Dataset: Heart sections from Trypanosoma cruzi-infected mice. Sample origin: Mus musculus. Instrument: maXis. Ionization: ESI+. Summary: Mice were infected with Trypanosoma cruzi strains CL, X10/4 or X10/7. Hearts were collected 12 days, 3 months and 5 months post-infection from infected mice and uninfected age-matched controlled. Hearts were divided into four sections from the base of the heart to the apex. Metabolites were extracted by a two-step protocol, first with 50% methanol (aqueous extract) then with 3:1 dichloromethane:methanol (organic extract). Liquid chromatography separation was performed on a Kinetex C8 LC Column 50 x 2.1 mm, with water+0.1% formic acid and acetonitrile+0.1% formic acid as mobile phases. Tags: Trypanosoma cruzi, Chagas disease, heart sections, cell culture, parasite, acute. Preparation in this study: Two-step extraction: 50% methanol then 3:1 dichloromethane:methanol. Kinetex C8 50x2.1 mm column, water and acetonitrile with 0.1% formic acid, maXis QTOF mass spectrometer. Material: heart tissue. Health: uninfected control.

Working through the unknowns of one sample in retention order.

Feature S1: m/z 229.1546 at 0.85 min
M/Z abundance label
78.998 30
85.029 30
89.945 34
90.944 33
96.080 147 C6H10N+ (C5H11NO3 lost)
97.083 32
98.059 37
98.976 51
101.028 32
114.056 221 C5H8NO2+ (C6H13NO lost)
114.093 77
116.069 89 C5H10NO2+ (C6H11NO lost)
116.969 60
118.922 36
124.077 53
125.002 29
126.092 35
136.930 54
137.984 49
138.932 31
142.087 980 C7H12NO2+ (C4H9NO lost)
144.981 40
156.969 30
172.943 31
190.963 56
192.949 34
198.991 29
229.155 999 precursor
Which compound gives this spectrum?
Ion C11H21N2O3+, likely [M+H]+ of C11H20N2O3; structure open. This scan alone may not settle the call. (p = 0.76)

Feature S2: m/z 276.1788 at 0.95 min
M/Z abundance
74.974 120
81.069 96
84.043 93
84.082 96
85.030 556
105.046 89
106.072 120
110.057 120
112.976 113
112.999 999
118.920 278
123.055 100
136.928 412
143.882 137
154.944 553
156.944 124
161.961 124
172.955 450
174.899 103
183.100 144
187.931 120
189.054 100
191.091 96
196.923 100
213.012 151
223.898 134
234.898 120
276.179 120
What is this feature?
Ion formula probably C13H26NO5+. This scan alone may not settle the call. Some main peaks are unassigned, so the spectrum may be mixed.

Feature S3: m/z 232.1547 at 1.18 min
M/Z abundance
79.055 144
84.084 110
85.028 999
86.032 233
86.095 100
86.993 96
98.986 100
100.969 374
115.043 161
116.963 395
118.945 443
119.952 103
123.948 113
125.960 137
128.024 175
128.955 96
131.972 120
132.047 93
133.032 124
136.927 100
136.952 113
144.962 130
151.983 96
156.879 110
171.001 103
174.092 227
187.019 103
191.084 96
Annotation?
Ion formula probably C11H22NO4+. Some main peaks are unassigned, so the spectrum may be mixed.

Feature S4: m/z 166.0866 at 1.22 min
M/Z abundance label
74.952 42
79.055 104 C6H7+ (*c1ccccc1)
81.069 104 C6H9+ (C3H3NO2 lost)
84.959 414
94.065 48 C6H8N+ (C3H4O2 lost)
95.009 53
102.969 81
103.054 338 C8H7+ (CH5NO2 lost)
105.044 30
109.077 56
119.074 58
120.080 999 C8H10N+ phenylalanine immonium
121.085 49
129.037 81
166.085 88 precursor
Annotation?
[M+H]+ of C9H11NO2, probably Phenylalanine, NC(Cc1ccccc1)C(=O)O. Likely class: Carboxylic acids and derivatives. (p = 0.87).
Candidates for C9H11NO2 [M+H]+, with the chance of each: Phenylalanine, NC(Cc1ccccc1)C(=O)O 87% | other 13%

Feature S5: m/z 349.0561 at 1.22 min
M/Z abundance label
82.041 94
97.028 155 C5H5O2+
98.031 108
98.985 76
100.114 88
108.011 120
110.028 97
110.047 144
119.038 337
121.084 103
123.059 152
136.062 492 C4H10NO4+
137.047 999
148.061 97 C5H10NO4+
150.969 111
158.067 105
168.965 144
170.914 91
172.021 120
176.072 111
182.931 85 C2O8P+ (C8H14N4 lost)
188.083 85 C10H10N3O+ (H4NO7P lost)
218.069 100 C7H13N3O3P+ (C3HNO5 lost)
243.084 97
248.129 79
252.927 120
266.936 91
340.814 82
Best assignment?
Ion C10H14N4O8P+, likely [M+H]+ of C10H13N4O8P; structure open. This scan alone may not settle the call. (p = 0.92).
Candidates for C10H13N4O8P [M+H]+, with the chance of each: Inosine-5'-monophosphate, O=c1nc[nH]c2c1ncn2C1OC(COP(=O)(O)O)C(O)C1O 43% | Inosine 2'-phosphate, O=c1nc[nH]c2c1ncn2C1OC(CO)C(O)C1OP(=O)(O)O 6% | inosine 3'-monophosphate, O=P(O)(O)OC1C(CO)OC(n2cnc3c(O)ncnc32)C1O 5% | other 46%

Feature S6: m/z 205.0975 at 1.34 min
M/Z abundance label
75.011 104
77.015 96 C4HN2+ (C7H12O2 lost)
84.085 98
84.961 96
87.040 93
91.053 259 C7H7+ (C4H6N2O2 lost)
96.047 104
102.970 109
105.073 145
107.950 254
114.114 96
115.054 150 C9H7+ (C2H6N2O2 lost)
116.066 136
117.056 191
118.065 999 C8H8N+ (C3H5NO2 lost)
122.944 106
130.063 237
130.969 101
132.080 366 C9H10N+ (C2H3NO2 lost)
133.084 90
138.995 104
142.062 311
143.073 513
144.078 235
146.058 456
147.065 87
159.090 240 C10H11N2+ (CH2O2 lost)
188.073 205
Identity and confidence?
[M+H]+ of C11H12N2O2; best candidate, uncertain: Tryptophan, NC(Cc1c[nH]c2ccccc12)C(=O)O. Likely class: Indoles and derivatives. This scan alone may not settle the call. (p = 0.67).
Candidates for C11H12N2O2 [M+H]+, with the chance of each: Tryptophan, NC(Cc1c[nH]c2ccccc12)C(=O)O 67% | other 33%

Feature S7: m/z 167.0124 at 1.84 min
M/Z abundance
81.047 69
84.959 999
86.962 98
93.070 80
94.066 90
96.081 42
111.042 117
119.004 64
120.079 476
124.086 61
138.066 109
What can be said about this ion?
Reads as calcium adduct ion (CaC5H7N2O2+). This scan alone may not settle the call. (p = 0.84)

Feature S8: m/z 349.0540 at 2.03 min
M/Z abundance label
82.034 71
91.956 59
97.029 71 C5H5O2+
98.984 108
110.036 108
114.089 61
114.968 61
116.964 66
119.035 134
119.086 66
123.058 57
124.984 78
128.001 66
129.063 73
132.046 57
133.965 99 C2HNO4P+
136.065 229
137.047 999
138.048 167
145.894 68
169.020 90
207.016 75
223.932 85
237.004 90
241.094 71 C9H13N4O4+ (CHO4P lost)
249.113 61
269.108 82
278.061 64
What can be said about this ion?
[M+H]+ of C10H13N4O8P; probably Inosine-5'-monophosphate, O=c1nc[nH]c2c1ncn2C1OC(COP(=O)(O)O)C(O)C1O or a near isomer. (p = 0.81).
Candidates for C10H13N4O8P [M+H]+, with the chance of each: Inosine-5'-monophosphate, O=c1nc[nH]c2c1ncn2C1OC(COP(=O)(O)O)C(O)C1O 46% | Inosine 2'-phosphate, O=c1nc[nH]c2c1ncn2C1OC(CO)C(O)C1OP(=O)(O)O 11% | inosine 3'-monophosphate, O=P(O)(O)OC1C(CO)OC(n2cnc3c(O)ncnc32)C1O 8% | O=P(O)(O)OCC1OC(Oc2ncnc3nc[nH]c23)C(O)C1O 3% | other 32%

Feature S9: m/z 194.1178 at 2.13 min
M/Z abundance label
79.057 101
81.070 90 C6H9+ (C5H7NO2 lost)
85.031 63
91.055 69 C7H7+ (C4H9NO2 lost)
93.070 40
97.965 81
105.046 70
107.048 633 C7H7O+ (C4H9NO lost)
107.959 49
111.081 47 C7H11O+ (C4H5NO lost)
113.954 72
116.964 69
119.081 63
122.072 65
135.043 999 C8H7O2+ (C3H9N lost)
136.048 173
136.076 63 C8H10NO+ (C3H6O lost)
144.104 52
146.975 133
147.045 49
148.082 40
157.080 54
165.009 60
165.084 43
172.954 32
173.024 50
190.968 56
194.115 168 precursor
Annotation?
The ion is C11H16NO2+. This scan alone may not settle the call. (p = 0.97)

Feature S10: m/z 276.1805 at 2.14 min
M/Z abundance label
81.035 70 C5H5O+ (C8H21NO4 lost)
84.082 87 C5H10N+ (C8H16O5 lost)
85.028 999 C4H5O2+ (C9H21NO3 lost)
86.098 156 C5H12N+ (C8H14O5 lost)
91.954 64
100.048 70
103.037 51 C4H7O3+ (C9H19NO2 lost)
104.109 94
105.967 68
113.957 60
115.955 90
116.072 64
118.940 75
125.021 107
128.074 100
132.065 100 C5H10NO3+ (C8H16O2 lost)
135.077 62
140.967 79
141.011 68
163.082 83
165.078 62
175.074 51
181.993 62
186.104 58
191.085 105
199.093 160
219.048 62
276.180 226 precursor
Identity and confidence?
A weak lead: CAR 6:0;O, C13H25NO5, [M+H]+. This scan alone may not settle the call. (p = 0.51)

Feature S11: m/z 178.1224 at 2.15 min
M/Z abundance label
79.052 26
84.959 130
86.002 68
90.917 38
91.029 57
91.053 999 C7H7+ (C4H9NO lost)
91.107 29
92.060 62
93.018 40
98.975 34
99.002 45
102.966 31
106.046 34
110.973 77
114.970 35
114.988 64
116.065 52
119.024 42
119.049 270 C8H7O+ (C3H9N lost)
128.946 26
131.067 36
148.042 36
155.062 45
159.064 75
162.054 34
178.122 233 precursor
Annotation?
The ion is C11H16NO+. This scan alone may not settle the call. (p = 0.96)

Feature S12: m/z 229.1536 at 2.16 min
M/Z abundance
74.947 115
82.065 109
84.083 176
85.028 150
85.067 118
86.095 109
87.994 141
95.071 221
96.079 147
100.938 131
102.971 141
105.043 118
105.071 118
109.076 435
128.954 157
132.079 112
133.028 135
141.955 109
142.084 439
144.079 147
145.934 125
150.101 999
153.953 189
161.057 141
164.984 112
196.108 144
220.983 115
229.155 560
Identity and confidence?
Ion formula probably C11H21N2O3+. This scan alone may not settle the call.

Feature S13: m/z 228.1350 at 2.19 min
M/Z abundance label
78.872 134
81.033 102 C5H5O+ (C5H13N3O2 lost)
82.066 102 C5H8N+ (C5H10N2O3 lost)
83.021 122
90.946 94
93.071 185 C7H9+ (C3H9N3O3 lost)
98.095 120 C6H12N+ (C4H6N2O3 lost)
105.045 256 C6H5N2+ (C4H13NO3 lost)
107.053 128
109.078 85
114.061 140
114.090 97 C6H12NO+ (C4H6N2O2 lost)
124.042 108
127.033 97
136.082 108
142.084 361
143.033 88
150.103 999 C8H12N3+ (C2H6O3 lost)
154.105 105
161.960 91
164.106 125
165.945 94
166.079 88
184.085 91
186.985 85
196.110 427 C9H14N3O2+ (CH4O lost)
197.107 194
212.124 111
What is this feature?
Ion formula probably C10H18N3O3+. This scan alone may not settle the call. (p = 0.69)

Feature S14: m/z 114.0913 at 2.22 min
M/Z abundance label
79.053 191 C6H7+ (H2O + NH3 lost)
90.949 214
96.079 262 C6H10N+ (H2O lost)
97.064 65 C6H9O+ (NH3 lost)
100.946 67
105.047 54
114.092 999 precursor
What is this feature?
[M+H]+ of C6H11NO; best candidate, uncertain: Caprolactam, OC1=NCCCCC1. (p = 0.67).
Candidates for C6H11NO [M+H]+, with the chance of each: Caprolactam, OC1=NCCCCC1 67% | Cyclohexanone oxime, ON=C1CCCCC1 4% | other 29%

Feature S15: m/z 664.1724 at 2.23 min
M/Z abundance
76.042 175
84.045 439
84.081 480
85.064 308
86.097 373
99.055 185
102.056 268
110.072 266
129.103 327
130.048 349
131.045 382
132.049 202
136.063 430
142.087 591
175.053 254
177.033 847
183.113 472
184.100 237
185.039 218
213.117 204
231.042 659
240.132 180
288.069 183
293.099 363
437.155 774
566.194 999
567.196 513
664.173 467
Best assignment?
Losses from the precursor: H3PO4 to 566.194. Fragments with one fitting formula: 129.103 C6H13N2O+, 102.056 C4H8NO2+, 86.097 C5H12N+, 84.081 C5H10N+, 84.045 C4H6NO+. Commonly read as 86.097 (leucine or isoleucine immonium), 84.081 (lysine or pipecolate immonium), 84.045 (glutamate or glutamine fragment), though other structures fit. Formula: undetermined. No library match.

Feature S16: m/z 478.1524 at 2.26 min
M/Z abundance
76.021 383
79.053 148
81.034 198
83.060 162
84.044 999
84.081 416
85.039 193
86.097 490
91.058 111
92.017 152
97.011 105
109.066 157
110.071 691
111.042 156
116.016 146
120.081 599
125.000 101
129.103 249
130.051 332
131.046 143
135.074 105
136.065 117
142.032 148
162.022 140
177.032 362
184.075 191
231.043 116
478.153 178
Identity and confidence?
Fragments with one fitting formula: 120.081 C8H10N+, 86.097 C5H12N+, 85.039 C3H5N2O+, 84.081 C5H10N+, 84.044 C4H6NO+, 83.060 C4H7N2+. Commonly read as 120.081 (phenylalanine immonium), 84.081 (lysine or pipecolate immonium), 84.044 (glutamate or glutamine fragment), though other structures fit. Formula: undetermined. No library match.

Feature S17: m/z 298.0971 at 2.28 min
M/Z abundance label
75.025 62 C3H7S+
80.051 30
81.067 42
83.049 35
84.080 127 C5H10N+
87.041 37
91.055 54 C7H7+
93.070 37
94.038 60
97.029 37
98.978 29
103.054 44 C8H7+ (C3H9N5O3S lost)
117.065 33
119.036 124 C5H3N4+ (C6H13NO3S lost)
120.080 97 C8H10N+ (C3H6N4O3S lost)
128.062 34
136.062 999 C5H6N5+ (C6H10O3S lost)
137.061 98
153.065 37
162.100 82
164.038 42 C5H10NO3S+ (C6H6N4 lost)
187.052 34
208.105 61
222.120 34
268.129 37
279.134 35
283.176 71
298.097 49 precursor
Best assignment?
[M+H]+ of C11H15N5O3S; best candidate, uncertain: 5'-methylthioadenosine, CSCC1OC(n2cnc3c(N)ncnc32)C(O)C1O. (p = 0.63).
Candidates for C11H15N5O3S [M+H]+, with the chance of each: 5'-methylthioadenosine, CSCC1OC(n2cnc3c(N)ncnc32)C(O)C1O 63% | other 37%

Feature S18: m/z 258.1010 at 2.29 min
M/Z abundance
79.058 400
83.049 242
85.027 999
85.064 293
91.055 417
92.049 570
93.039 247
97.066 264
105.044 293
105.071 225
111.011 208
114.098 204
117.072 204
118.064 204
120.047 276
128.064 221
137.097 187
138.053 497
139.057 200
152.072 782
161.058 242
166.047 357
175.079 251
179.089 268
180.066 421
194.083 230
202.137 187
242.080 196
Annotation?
Fragments with one fitting formula: 137.097 C9H13O+, 97.066 C6H9O+. Formula: undetermined. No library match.

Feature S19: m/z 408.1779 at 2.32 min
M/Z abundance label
76.018 90
79.054 141 C6H7+
84.045 81 C4H6NO+
84.080 523 C5H10N+
86.096 999 C5H12N+
87.100 149
91.053 249 C7H7+
98.984 155 H4O4P+
103.057 74
104.107 163 C5H14NO+
107.048 83 C7H7O+
115.051 89
120.082 120 C8H10N+
125.000 775 C2H6O4P+
126.024 75
129.072 70
129.101 98
130.073 82
145.064 81 C10H9O+
149.066 71
179.064 74
184.075 922
216.068 82
234.146 120
255.058 79
262.111 82
271.114 78
408.175 81 precursor
Identity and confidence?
Ion formula probably C17H31NO8P+. (p = 0.70)
